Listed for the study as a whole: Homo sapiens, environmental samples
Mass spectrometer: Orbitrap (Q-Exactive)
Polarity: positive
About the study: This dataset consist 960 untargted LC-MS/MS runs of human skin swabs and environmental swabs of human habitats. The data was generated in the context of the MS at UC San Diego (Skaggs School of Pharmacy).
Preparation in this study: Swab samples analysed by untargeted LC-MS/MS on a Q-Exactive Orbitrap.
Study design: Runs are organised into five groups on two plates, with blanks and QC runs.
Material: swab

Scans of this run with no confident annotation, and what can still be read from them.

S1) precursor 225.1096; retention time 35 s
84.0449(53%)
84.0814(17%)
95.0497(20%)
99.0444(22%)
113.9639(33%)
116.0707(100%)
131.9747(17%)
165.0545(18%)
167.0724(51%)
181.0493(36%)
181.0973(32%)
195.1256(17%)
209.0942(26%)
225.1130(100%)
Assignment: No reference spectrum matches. No confident formula. Low-mass fragments fit 116.0707 C5H10NO2+, 99.0444 C5H7O2+.

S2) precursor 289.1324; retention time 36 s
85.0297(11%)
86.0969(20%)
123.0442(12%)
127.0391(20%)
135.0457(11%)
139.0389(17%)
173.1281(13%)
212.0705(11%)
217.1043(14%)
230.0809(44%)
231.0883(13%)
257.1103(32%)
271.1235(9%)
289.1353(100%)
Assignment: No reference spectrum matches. No confident formula. Low-mass fragments fit 127.0391 C6H7O3+, 123.0442 C7H7O2+, 86.0969 C5H12N+.

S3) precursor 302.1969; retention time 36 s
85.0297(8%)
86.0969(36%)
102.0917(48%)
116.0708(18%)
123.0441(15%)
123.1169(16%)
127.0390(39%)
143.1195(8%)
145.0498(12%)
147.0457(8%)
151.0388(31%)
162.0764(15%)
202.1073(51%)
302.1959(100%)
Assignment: [M+H]+ of C15H27NO5; best candidate, uncertain: CC1(C)CC(OC(=O)CCC(=O)O)CC(C)(C)N1CCO. A better scan would help confirm this. (p = 0.62).
Chance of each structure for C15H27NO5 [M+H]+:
- CC1(C)CC(OC(=O)CCC(=O)O)CC(C)(C)N1CCO (0.62)
- other (0.38)
Assigned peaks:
- 86.0969 = C5H12N+
- 102.0917 = C5H12NO+
- 116.0708 = C5H10NO2+ (C10H18O3 lost)
- 123.0441 = C7H7O2+ (C8H21NO3 lost)
- 123.1169 = C9H15+ (C6H13NO5 lost)
- 127.0390 = C6H7O3+ (C9H21NO2 lost)
- 145.0498 = C6H9O4+ (C9H19NO lost)
- 151.0388 = C8H7O3+ (C7H21NO2 lost)
- 162.0764 = C6H12NO4+ (C9H16O lost)
- 202.1073 = C9H16NO4+ (C6H12O lost)
- 302.1959 = C15H28NO5+ (precursor)

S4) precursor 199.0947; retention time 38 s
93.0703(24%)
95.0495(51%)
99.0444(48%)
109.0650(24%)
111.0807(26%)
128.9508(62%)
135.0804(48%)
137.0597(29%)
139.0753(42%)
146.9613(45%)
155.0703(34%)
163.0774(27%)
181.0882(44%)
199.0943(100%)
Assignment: The ion is C8H16NaO4+. Another ion of the same compound would help confirm this.

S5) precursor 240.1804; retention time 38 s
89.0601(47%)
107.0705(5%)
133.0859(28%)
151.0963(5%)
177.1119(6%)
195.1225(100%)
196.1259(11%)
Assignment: [M+NH4]+ of C10H22O5, probably 3,6,9,12-Tetraoxatetradecan-1-ol, CCOCCOCCOCCOCCO. Likely class: Organooxygen compounds. (p = 0.73).
Chance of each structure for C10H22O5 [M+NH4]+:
- 3,6,9,12-Tetraoxatetradecan-1-ol, CCOCCOCCOCCOCCO (0.73)
- other (0.27)
Assigned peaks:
- 89.0601 = C4H9O2+ (C6H17NO3 lost)
- 107.0705 = C4H11O3+ from *OCCOCCO
- 151.0963 = C6H15O4+ from *OCCOCCOCCO
- 177.1119 = C8H17O4+ (C2H9NO lost)
- 195.1225 = C8H19O5+ (C2H7N lost)

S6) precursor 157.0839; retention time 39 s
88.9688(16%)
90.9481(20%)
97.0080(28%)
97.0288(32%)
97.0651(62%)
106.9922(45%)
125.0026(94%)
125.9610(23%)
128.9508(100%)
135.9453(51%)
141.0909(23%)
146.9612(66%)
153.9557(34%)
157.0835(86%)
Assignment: Ion formula probably C6H14NaO3+. The call may need more than this one scan. Some main peaks are unassigned, so the spectrum may be mixed.

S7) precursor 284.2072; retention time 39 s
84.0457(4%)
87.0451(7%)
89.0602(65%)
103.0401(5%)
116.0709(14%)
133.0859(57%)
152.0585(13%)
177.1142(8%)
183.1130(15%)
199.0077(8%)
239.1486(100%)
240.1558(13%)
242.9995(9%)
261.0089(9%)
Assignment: Ion formula probably C12H30NO6+. (p = 0.58).
Chance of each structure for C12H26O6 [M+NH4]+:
- 3,6,9,12,15-Pentaoxaheptadecan-1-ol, CCOCCOCCOCCOCCOCCO (0.25)
- other (0.75)
Assigned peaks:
- 89.0602 = C4H9O2+ (C8H21NO4 lost)
- 239.1486 = C10H23O6+ (C2H7N lost)

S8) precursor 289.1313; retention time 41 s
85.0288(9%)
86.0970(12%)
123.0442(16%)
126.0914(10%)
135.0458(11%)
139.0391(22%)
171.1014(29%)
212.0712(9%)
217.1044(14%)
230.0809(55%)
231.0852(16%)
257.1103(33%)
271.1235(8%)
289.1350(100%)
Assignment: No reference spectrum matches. No confident formula. Low-mass fragments fit 139.0391 C7H7O3+, 126.0914 C7H12NO+, 123.0442 C7H7O2+, 86.0970 C5H12N+, 85.0288 C4H5O2+.

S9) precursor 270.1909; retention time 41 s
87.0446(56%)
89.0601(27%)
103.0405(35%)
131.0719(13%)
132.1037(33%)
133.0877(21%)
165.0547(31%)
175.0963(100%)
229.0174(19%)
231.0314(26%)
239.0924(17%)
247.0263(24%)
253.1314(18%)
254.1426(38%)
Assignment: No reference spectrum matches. No confident formula.

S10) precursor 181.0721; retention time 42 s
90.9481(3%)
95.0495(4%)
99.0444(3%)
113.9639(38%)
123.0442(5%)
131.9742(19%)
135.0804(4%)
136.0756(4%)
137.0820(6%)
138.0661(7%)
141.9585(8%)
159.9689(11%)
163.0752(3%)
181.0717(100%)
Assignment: Ion formula probably C7H9N4O2+.

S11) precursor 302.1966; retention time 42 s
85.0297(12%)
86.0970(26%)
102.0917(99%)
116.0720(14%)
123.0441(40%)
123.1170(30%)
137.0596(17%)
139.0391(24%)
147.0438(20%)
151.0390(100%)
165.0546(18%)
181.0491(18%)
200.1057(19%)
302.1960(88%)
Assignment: [M+H]+ of C15H27NO5; best candidate, uncertain: CC1(C)CC(OC(=O)CCC(=O)O)CC(C)(C)N1CCO. (p = 0.67).
Chance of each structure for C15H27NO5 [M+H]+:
- CC1(C)CC(OC(=O)CCC(=O)O)CC(C)(C)N1CCO (0.67)
- other (0.33)
Assigned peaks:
- 86.0970 = C5H12N+
- 102.0917 = C5H12NO+
- 123.0441 = C7H7O2+ (C8H21NO3 lost)
- 123.1170 = C9H15+ (C6H13NO5 lost)
- 137.0596 = C8H9O2+ (C7H19NO3 lost)
- 139.0391 = C7H7O3+ (C8H21NO2 lost)
- 147.0438 = C9H7O2+ (C6H21NO3 lost)
- 151.0390 = C8H7O3+ (C7H21NO2 lost)
- 165.0546 = C9H9O3+ (C6H19NO2 lost)
- 302.1960 = C15H28NO5+ (precursor)

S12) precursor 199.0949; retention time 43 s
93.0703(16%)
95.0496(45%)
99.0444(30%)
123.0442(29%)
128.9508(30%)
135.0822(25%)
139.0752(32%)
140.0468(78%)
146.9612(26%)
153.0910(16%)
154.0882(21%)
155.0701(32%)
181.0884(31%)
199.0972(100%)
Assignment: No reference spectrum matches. No confident formula. Low-mass fragments fit 123.0442 C7H7O2+, 99.0444 C5H7O2+, 95.0496 C6H7O+.

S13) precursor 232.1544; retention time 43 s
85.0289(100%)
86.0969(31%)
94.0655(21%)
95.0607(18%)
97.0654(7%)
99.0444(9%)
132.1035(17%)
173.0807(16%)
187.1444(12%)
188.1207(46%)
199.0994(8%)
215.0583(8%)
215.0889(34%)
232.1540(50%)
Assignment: Ion formula probably C11H22NO4+. (p = 0.88).
Assigned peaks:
- 85.0289 = C4H5O2+ (C7H17NO2 lost)
- 86.0969 = C5H12N+ (C6H10O4 lost)
- 94.0655 = C6H8N+ (C5H14O4 lost)
- 97.0654 = C6H9O+ (C5H13NO3 lost)
- 99.0444 = C5H7O2+ (C6H15NO2 lost)
- 173.0807 = C8H13O4+ (C3H9N lost)
- 232.1540 = C11H22NO4+ (precursor)

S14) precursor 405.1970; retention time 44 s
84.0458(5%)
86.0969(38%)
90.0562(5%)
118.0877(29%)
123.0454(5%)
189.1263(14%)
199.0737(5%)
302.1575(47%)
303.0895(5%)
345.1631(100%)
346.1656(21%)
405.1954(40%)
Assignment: The ion is C16H29N4O8+. A better scan would help confirm this.

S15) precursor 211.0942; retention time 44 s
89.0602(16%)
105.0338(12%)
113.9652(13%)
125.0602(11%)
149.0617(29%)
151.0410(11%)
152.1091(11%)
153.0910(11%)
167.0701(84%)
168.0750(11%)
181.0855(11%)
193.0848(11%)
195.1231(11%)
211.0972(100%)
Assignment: Likely formula C11H14O4 ([M+H]+, ion C11H15O4+). (p = 0.75).
Assigned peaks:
- 89.0602 = C4H9O2+ (C7H6O2 lost)
- 105.0338 = C7H5O+ (C4H10O3 lost)
- 125.0602 = C7H9O2+ (C4H6O2 lost)
- 153.0910 = C9H13O2+ (C2H2O2 lost)
- 167.0701 = C9H11O3+ (C2H4O lost)
- 181.0855 = C10H13O3+ (CH2O lost)
- 211.0972 = C11H15O4+ (precursor)

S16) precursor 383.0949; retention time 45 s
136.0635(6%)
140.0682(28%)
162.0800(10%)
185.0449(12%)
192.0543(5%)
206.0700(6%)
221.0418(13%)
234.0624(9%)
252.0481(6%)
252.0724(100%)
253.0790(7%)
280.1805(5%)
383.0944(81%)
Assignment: Ion formula probably C15H20NaO10+. Some main peaks are unassigned, so the spectrum may be mixed.

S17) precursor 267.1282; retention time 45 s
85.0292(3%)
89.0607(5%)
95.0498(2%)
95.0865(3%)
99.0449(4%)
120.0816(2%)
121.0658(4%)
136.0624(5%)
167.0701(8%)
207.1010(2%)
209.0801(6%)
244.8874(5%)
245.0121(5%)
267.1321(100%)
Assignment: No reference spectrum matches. No confident formula. Low-mass fragments fit 120.0816 C8H10N+, 95.0498 C6H7O+.

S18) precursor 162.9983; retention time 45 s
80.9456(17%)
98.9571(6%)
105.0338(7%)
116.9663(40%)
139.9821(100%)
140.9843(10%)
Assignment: Likely inorganic or metal-containing ion. (p = 0.80)

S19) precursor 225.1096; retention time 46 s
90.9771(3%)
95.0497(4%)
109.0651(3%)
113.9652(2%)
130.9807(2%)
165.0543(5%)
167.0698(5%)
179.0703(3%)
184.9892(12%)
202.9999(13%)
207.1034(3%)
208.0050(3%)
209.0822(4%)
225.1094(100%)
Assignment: Ion formula probably C10H18NaO4+. A better scan would help confirm this.

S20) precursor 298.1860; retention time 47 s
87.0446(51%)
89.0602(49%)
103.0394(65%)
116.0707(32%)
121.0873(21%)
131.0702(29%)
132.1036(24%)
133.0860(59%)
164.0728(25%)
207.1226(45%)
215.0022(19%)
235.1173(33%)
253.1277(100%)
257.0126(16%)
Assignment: Ion formula probably C12H28NO7+. (p = 0.59).
Assigned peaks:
- 87.0446 = C4H7O2+
- 89.0602 = C4H9O2+
- 103.0394 = C4H7O3+ (C8H21NO4 lost)
- 131.0702 = C6H11O3+ (C6H17NO4 lost)
- 207.1226 = C9H19O5+ (C3H9NO2 lost)
- 235.1173 = C10H19O6+ (C2H9NO lost)
- 253.1277 = C10H21O7+ (C2H7N lost)

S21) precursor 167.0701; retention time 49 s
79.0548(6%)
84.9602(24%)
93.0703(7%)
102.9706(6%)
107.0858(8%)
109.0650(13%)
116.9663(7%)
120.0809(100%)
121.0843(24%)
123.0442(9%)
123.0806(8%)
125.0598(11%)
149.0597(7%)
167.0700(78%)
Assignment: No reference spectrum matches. No confident formula. Neutral losses: C2H2O to 125.0598. Low-mass fragments fit 125.0598 C7H9O2+, 123.0806 C8H11O+, 123.0442 C7H7O2+, 109.0650 C7H9O+, 107.0858 C8H11+, 93.0703 C7H9+, 79.0548 C6H7+.

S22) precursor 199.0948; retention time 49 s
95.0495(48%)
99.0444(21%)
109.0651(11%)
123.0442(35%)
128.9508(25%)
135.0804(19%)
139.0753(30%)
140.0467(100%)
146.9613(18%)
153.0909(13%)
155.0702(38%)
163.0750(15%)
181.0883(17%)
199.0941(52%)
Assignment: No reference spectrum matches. No confident formula. Low-mass fragments fit 123.0442 C7H7O2+.

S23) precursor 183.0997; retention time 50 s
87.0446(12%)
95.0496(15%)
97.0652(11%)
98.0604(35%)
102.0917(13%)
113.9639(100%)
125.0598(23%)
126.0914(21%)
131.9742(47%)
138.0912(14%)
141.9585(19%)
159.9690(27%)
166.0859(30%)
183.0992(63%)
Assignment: The ion is C6H11N6O+. Some main peaks are unassigned, so the spectrum may be mixed.

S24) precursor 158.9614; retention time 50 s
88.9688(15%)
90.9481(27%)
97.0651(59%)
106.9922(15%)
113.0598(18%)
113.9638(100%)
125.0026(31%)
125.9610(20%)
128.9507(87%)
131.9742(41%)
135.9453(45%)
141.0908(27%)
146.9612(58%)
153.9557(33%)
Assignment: Likely inorganic or metal-containing ion. (p = 0.80)

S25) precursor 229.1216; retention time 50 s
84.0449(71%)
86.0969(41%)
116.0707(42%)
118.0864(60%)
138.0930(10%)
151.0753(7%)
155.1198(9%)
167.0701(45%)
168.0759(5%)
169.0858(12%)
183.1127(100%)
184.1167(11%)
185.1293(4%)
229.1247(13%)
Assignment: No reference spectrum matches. No confident formula. Low-mass fragments fit 86.0969 C5H12N+.

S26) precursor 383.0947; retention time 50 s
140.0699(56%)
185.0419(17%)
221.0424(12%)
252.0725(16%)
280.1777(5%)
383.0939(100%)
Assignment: The ion is C15H20NaO10+.

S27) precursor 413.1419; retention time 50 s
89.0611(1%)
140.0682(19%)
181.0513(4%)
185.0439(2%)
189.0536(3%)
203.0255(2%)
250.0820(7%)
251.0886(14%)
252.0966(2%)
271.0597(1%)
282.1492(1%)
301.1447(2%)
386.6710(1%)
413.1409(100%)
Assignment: Likely formula C17H26O10 ([M+Na]+, ion C17H26NaO10+). (p = 0.92).
Chance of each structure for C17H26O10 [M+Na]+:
- COc1cc(CC(O)CO)cc(OC)c1OC1OC(CO)C(O)C(O)C1O (0.50)
- other (0.50)
Assigned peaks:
- 185.0439 = C8H9O5+
- 189.0536 = C11H9O3+
- 250.0820 = C11H15NaO5+•
- 251.0886 = C11H16NaO5+ (C6H10O5 lost)
- 271.0597 = C15H11O5+ (C2H15NaO5 lost)
- 413.1409 = C17H26NaO10+ (precursor)

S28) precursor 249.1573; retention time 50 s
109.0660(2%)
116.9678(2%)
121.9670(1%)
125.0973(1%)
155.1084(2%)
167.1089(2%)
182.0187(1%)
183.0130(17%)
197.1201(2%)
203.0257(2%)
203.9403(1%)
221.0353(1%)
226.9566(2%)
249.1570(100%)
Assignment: The ion is C12H22N2NaO2+. Another ion of the same compound would help confirm this.

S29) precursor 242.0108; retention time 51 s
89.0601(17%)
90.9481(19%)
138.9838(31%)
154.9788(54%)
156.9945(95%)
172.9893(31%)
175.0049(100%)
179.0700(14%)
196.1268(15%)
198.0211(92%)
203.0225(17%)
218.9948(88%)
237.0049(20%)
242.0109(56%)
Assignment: Reads as iron adduct ion (FeC8H12NO4+). (p = 0.91)
